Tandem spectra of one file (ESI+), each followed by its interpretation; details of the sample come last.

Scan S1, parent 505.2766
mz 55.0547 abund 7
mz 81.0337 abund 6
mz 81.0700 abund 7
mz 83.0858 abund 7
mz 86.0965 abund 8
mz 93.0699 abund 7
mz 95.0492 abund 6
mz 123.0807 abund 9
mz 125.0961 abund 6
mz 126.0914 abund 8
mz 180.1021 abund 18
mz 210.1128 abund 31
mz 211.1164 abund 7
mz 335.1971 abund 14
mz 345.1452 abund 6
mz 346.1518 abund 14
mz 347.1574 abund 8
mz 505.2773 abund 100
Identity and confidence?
Low-mass fragments fit 126.0914 C7H12NO+, 125.0961 C8H13O+, 123.0807 C8H11O+, 95.0492 C6H7O+, 93.0699 C7H9+, 86.0965 C5H12N+, 83.0858 C6H11+, 81.0700 C6H9+, 81.0337 C5H5O+, 55.0547 C4H7+. Possible markers: 86.0965 (leucine or isoleucine immonium). Retention time: 206 s.

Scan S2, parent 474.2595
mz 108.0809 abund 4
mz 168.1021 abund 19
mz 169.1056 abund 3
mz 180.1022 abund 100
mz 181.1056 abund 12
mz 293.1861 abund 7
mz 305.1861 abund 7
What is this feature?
Tentative formulas, best first: C25H36N3O6+ (score 0.33, explains 89%). Retention time: 207 s.

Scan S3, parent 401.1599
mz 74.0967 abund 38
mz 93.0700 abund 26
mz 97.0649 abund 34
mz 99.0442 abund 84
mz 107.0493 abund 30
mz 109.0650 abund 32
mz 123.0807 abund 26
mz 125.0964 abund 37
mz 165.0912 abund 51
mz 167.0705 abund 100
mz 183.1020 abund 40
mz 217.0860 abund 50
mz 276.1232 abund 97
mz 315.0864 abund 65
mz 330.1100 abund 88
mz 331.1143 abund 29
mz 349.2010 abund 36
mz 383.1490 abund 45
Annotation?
Neutral losses: H2O to 383.1490. Low-mass fragments fit 125.0964 C8H13O+, 123.0807 C8H11O+, 109.0650 C7H9O+, 107.0493 C7H7O+, 99.0442 C5H7O2+, 97.0649 C6H9O+, 93.0700 C7H9+, 74.0967 C4H12N+. Retention time: 207 s.

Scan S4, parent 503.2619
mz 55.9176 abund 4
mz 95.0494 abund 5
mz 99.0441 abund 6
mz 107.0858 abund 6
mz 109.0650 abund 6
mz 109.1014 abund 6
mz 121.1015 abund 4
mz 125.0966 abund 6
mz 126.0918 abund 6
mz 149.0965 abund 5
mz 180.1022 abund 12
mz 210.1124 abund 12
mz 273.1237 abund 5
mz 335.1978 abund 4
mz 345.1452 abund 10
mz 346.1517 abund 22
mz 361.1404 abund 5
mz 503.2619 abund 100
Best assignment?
Ion C26H40NaO8+, likely [M+Na]+ of C26H40O8; structure open. This ion alone may not settle the call. Retention time: 208 s.
Fragment ions: 95.0494: C6H7O+ | 99.0441: C5H7O2+ | 107.0858: C8H11+ | 109.0650: C7H9O+ | 109.1014: C8H13+ | 121.1015: C9H13+ | 125.0966: C8H13O+ | 149.0965: C10H13O+ | 335.1978: C21H28NaO2+ | 503.2619: C26H40NaO8+ precursor

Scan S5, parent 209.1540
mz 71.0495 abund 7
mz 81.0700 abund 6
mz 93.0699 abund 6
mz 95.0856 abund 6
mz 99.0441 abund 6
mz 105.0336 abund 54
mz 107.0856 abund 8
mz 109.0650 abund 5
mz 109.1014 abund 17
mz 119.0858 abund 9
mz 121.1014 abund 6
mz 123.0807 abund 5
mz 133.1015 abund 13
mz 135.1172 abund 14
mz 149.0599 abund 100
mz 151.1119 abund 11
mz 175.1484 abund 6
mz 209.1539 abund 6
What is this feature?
Ion C13H21O2+, likely [M+H]+ of C13H20O2; structure open. Retention time: 208 s.
Fragment ions: 71.0495: C4H7O+ | 81.0700: C6H9+ | 93.0699: C7H9+ | 95.0856: C7H11+ | 99.0441: C5H7O2+ | 105.0336: C7H5O+ | 107.0856: C8H11+ | 109.0650: C7H9O+ | 109.1014: C8H13+ | 119.0858: C9H11+ | 121.1014: C9H13+ | 123.0807: C8H11O+ | 133.1015: C10H13+ | 135.1172: C10H15+ | 151.1119: C10H15O+ | 209.1539: C13H21O2+ precursor
Candidates for C13H20O2 [M+H]+, with the chance of each: CC(=O)C=CC12OC1(C)CCCC2(C)C (0.13) | CC1=CC(=O)CC(C)(C)C1C=CC(C)O (0.06) | not listed (0.81)

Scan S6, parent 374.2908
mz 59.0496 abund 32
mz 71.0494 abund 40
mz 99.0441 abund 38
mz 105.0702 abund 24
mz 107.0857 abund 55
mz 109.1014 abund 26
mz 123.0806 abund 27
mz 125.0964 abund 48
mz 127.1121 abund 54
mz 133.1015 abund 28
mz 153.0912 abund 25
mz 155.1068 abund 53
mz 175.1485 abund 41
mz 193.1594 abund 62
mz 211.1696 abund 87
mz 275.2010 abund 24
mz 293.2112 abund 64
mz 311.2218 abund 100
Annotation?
Composition C20H40NO5+; not identified further. A better scan would help confirm this. Retention time: 209 s.
Fragment ions: 59.0496: C3H7O+ | 71.0494: C4H7O+ | 99.0441: C5H7O2+ | 105.0702: C8H9+ | 107.0857: C8H11+ | 109.1014: C8H13+ | 123.0806: C8H11O+ | 125.0964: C8H13O+ | 127.1121: C8H15O+ | 133.1015: C10H13+ | 153.0912: C9H13O2+ | 155.1068: C9H15O2+ | 175.1485: C13H19+ | 193.1594: C13H21O+ | 211.1696: C13H23O2+ | 275.2010: C18H27O2+ | 293.2112: C18H29O3+ | 311.2218: C18H31O4+

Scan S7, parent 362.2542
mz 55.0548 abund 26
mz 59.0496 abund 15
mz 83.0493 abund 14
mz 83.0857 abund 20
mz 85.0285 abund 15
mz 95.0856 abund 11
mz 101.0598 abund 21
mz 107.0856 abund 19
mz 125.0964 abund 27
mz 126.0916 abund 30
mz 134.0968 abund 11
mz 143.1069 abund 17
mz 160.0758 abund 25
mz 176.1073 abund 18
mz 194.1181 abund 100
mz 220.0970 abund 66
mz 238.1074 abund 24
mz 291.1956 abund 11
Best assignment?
Composition C18H36NO6+; not identified further. A better scan would help confirm this. Retention time: 209 s.
Fragment ions: 55.0548: C4H7+ | 59.0496: C3H7O+ | 83.0493: C5H7O+ | 83.0857: C6H11+ | 85.0285: C4H5O2+ | 95.0856: C7H11+ | 101.0598: C5H9O2+ | 107.0856: C8H11+ | 125.0964: C8H13O+ | 143.1069: C8H15O2+ | 160.0758: C10H10NO+ | 176.1073: C11H14NO+ | 194.1181: C11H16NO2+ | 291.1956: C18H27O3+

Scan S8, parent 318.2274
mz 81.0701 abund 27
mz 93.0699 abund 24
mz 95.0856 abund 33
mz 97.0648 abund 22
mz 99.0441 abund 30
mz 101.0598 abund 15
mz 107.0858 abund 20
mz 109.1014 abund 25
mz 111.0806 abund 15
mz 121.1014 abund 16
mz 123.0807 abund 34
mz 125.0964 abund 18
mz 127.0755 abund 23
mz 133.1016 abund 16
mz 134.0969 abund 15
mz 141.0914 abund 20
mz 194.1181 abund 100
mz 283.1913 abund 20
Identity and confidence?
Ion formula probably C16H32NO5+. This ion alone may not settle the call. Retention time: 210 s.
Fragment ions: 81.0701: C6H9+ | 93.0699: C7H9+ | 95.0856: C7H11+ | 97.0648: C6H9O+ | 99.0441: C5H7O2+ | 101.0598: C5H9O2+ | 107.0858: C8H11+ | 109.1014: C8H13+ | 111.0806: C7H11O+ | 121.1014: C9H13+ | 123.0807: C8H11O+ | 125.0964: C8H13O+ | 127.0755: C7H11O2+ | 133.1016: C10H13+ | 134.0969: C9H12N+ | 141.0914: C8H13O2+ | 283.1913: C16H27O4+

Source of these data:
Species: Homo sapiens
Mass spectrometer: Q Exactive
Study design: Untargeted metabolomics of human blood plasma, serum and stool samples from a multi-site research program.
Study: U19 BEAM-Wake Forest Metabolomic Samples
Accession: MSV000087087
